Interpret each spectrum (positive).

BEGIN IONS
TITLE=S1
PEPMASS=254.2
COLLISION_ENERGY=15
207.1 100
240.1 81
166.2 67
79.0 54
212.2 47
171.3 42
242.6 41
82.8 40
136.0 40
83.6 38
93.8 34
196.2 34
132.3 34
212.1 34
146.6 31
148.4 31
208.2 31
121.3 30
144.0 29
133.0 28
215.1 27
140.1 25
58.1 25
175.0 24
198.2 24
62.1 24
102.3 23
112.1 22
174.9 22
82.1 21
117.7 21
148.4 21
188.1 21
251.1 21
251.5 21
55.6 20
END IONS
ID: Likely multiply charged ion. This ion alone may not settle the call. Confidence 0.90. Retention time: 14.8 min.

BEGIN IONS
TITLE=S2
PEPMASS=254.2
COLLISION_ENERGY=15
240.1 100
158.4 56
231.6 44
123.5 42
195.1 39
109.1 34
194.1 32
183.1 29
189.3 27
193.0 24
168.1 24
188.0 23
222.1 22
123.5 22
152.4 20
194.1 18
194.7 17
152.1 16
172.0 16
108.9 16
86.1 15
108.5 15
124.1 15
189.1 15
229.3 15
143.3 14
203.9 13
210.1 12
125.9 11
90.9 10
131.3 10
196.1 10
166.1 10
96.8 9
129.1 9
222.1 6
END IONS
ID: Likely multiply charged ion. This ion alone may not settle the call. Confidence 0.90. Retention time: 14.8 min.

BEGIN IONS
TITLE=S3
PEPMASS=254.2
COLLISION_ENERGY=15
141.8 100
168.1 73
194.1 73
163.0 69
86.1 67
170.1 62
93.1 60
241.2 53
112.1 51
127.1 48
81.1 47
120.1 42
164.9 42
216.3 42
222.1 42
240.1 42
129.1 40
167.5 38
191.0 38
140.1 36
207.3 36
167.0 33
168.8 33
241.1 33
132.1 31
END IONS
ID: Likely multiply charged ion. This ion alone may not settle the call. Confidence 0.90. Retention time: 14.9 min.

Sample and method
Acquired on: Waters SYNAPT G2-S
